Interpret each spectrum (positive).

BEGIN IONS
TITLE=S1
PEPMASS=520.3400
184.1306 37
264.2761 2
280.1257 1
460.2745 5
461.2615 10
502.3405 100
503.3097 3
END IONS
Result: Ion formula probably C26H51NO7P+. This scan alone may not settle the call. Some main peaks are unassigned, so the spectrum may be mixed. Observed at 439 s.

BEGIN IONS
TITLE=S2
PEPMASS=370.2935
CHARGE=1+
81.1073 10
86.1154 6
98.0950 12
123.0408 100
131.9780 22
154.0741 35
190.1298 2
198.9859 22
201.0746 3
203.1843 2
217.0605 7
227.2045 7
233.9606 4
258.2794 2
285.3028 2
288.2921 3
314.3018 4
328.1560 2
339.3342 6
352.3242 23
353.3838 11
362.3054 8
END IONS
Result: Ion formula probably C21H40NO4+. Some main peaks are unassigned, so the spectrum may be mixed. Observed at 442 s.

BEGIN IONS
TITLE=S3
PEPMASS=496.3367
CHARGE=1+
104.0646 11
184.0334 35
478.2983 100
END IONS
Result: Ion formula probably C24H51NO7P+. This ion alone may not settle the call. Some main peaks are unassigned, so the spectrum may be mixed. Observed at 443 s.

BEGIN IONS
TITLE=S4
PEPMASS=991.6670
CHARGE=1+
478.3022 17
496.3118 100
497.2272 1
510.3196 7
599.3836 30 C29H61O8P2+
END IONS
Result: The ion is C48H101N2O14P2+. This scan alone may not settle the call. Confidence 0.96. Observed at 444 s.

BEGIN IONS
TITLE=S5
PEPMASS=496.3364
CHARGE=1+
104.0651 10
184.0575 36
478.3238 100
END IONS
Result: The ion is C24H51NO7P+. May be an in-source fragment. Observed at 454 s.

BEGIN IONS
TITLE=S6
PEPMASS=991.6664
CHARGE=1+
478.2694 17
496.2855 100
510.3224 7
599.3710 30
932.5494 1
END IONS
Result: The ion is C48H101N2O14P2+. This scan alone may not settle the call. Confidence 0.97. Observed at 454 s.

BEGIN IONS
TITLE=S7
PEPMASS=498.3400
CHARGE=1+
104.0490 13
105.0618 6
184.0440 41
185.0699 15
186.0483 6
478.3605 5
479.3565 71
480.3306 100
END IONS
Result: Neutral losses: H2O to 480.3306. Fragments with one fitting formula: 104.0490 C7H6N+. Observed at 454 s.

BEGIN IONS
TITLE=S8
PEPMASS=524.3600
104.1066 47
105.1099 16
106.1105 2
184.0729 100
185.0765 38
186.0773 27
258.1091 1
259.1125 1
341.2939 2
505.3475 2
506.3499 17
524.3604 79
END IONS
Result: The ion is C26H53NO7P+. Class: Glycerophospholipids. What was isolated is the M+2 isotope of that ion. Confidence 0.93. Observed at 460 s.

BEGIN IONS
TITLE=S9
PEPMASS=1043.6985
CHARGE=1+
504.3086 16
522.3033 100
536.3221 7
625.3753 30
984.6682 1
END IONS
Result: The ion is C52H105N2O14P2+. This scan alone may not settle the call. Some main peaks are unassigned, so the spectrum may be mixed. Observed at 461 s.

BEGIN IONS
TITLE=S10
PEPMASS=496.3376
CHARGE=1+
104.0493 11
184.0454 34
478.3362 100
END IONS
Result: Ion formula probably C24H51NO7P+. Some main peaks are unassigned, so the spectrum may be mixed. Observed at 464 s.

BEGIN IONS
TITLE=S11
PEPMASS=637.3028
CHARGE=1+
147.1167 1
239.0468 1
337.0234 6 C11H15O8P2+
393.0859 15 C15H23O8P2+
469.1175 4
525.1793 37 C25H35O8P2+ loss of C8H16
581.2421 100 C29H43O8P2+ loss of C4H8
637.3043 14 precursor
END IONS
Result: Ion formula probably C33H51O8P2+. This ion alone may not settle the call. Confidence 0.69. Observed at 474 s.

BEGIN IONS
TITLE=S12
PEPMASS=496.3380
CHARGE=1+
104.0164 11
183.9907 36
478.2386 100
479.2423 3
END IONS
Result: Ion formula probably C24H51NO7P+. May be an in-source fragment. Some main peaks are unassigned, so the spectrum may be mixed. Observed at 478 s.

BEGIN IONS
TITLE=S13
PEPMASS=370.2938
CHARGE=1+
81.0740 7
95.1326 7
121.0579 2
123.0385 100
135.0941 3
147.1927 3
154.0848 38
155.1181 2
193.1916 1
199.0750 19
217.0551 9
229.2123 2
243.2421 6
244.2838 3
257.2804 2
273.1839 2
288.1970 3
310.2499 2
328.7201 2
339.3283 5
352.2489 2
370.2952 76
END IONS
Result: Ion formula probably C21H40NO4+. This scan alone may not settle the call. Observed at 480 s.

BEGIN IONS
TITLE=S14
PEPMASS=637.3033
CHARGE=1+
147.1165 1
200.1645 1
239.0464 1
337.0233 6 C11H15O8P2+
393.0858 15 C15H23O8P2+
469.1161 4 C21H27O8P2+ loss of C12H24
525.1791 36 C25H35O8P2+ loss of C8H16
581.2418 100 C29H43O8P2+ loss of C4H8
637.3042 14 precursor
END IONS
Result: Ion formula probably C33H51O8P2+. This ion alone may not settle the call. Confidence 0.60. Observed at 482 s.

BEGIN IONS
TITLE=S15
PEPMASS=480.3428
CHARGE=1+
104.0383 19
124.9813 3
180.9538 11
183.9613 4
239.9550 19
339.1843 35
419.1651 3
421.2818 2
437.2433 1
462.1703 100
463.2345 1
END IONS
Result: The ion is C24H51NO6P+. This scan alone may not settle the call. Some main peaks are unassigned, so the spectrum may be mixed. Observed at 483 s.

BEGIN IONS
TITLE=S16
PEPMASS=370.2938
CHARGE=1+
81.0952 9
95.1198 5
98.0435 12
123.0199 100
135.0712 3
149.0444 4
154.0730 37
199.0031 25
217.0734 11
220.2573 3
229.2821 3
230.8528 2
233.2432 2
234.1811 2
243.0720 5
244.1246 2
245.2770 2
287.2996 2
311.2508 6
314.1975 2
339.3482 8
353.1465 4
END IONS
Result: Ion formula probably C21H40NO4+. This scan alone may not settle the call. Observed at 490 s.

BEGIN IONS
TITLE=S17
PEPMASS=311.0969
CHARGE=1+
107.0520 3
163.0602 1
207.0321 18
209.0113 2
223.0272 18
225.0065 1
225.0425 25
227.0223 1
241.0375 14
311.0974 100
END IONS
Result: Reads as siloxane background ion. Confidence 0.95. Observed at 490 s.

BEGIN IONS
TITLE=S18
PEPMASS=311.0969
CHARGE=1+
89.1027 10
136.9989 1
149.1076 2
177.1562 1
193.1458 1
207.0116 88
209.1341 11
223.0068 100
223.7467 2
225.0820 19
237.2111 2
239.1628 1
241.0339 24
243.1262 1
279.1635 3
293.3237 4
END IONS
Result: Reads as siloxane background ion. This scan alone may not settle the call. Confidence 0.93. Observed at 491 s.

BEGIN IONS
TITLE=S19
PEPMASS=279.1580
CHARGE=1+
93.0695 4
95.0850 25 C7H11+ loss of C9H12O4
107.0852 4
109.1007 15 C8H13+ loss of C8H10O4
121.1003 4 C9H13+ loss of C7H10O4
123.1167 12 C9H15+ loss of C7H8O4
135.1165 6 C10H15+ loss of C6H8O4
137.1321 17 C10H17+ loss of C6H6O4
149.0230 100 C8H5O3+ loss of C8H18O
149.1331 4
151.1474 7 C11H19+ loss of C5H4O4
163.1111 3
173.1323 6 C13H17+ loss of C3H6O4
177.1261 3
181.1211 4
187.1480 3
191.1421 3
195.1364 5
209.1526 8 C13H21O2+ loss of C3H2O2
223.1690 4 C14H23O2+ loss of C2O2
243.2120 3
261.2206 12
END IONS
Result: C16H23O4+; most likely C16H22O4 as [M+H]+. No structure assigned. Class: Benzene and substituted derivatives. Confidence 0.99. Observed at 496 s.
Ranked candidates for C16H22O4 [M+H]+: Dibutyl phthalate, CCCCOC(=O)c1ccccc1C(=O)OCCCC, p=0.30; Diisobutyl phthalate, CC(C)COC(=O)c1ccccc1C(=O)OCC(C)C, p=0.10; MEHP, CCCCC(CC)COC(=O)c1ccccc1C(=O)O, p=0.04; none of these, p=0.56

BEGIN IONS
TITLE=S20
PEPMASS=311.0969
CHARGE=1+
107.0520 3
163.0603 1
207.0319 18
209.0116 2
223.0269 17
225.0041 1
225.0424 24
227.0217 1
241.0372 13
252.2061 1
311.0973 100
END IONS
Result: Reads as siloxane background ion. Confidence 0.95. Observed at 500 s.

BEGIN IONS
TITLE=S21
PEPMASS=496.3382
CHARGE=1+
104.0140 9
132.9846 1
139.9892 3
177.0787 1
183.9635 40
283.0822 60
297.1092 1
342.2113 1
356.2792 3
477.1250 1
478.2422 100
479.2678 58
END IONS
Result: The ion is C24H51NO7P+. This scan alone may not settle the call. Some main peaks are unassigned, so the spectrum may be mixed. Observed at 502 s.

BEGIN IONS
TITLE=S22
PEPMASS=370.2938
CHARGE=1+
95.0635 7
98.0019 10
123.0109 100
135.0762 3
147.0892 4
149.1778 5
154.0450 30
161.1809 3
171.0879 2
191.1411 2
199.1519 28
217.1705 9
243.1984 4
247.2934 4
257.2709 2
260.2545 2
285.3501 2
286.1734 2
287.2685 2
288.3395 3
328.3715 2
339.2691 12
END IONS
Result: Ion formula probably C21H40NO4+. This scan alone may not settle the call. Some main peaks are unassigned, so the spectrum may be mixed. Observed at 508 s.

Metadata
Instrument: LTQ Velos ETD
Preparation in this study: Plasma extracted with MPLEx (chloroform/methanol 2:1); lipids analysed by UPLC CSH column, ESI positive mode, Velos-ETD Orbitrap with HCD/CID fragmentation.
Method: LC-MS/MS lipidomics, positive mode
Run type: pooled QC
Data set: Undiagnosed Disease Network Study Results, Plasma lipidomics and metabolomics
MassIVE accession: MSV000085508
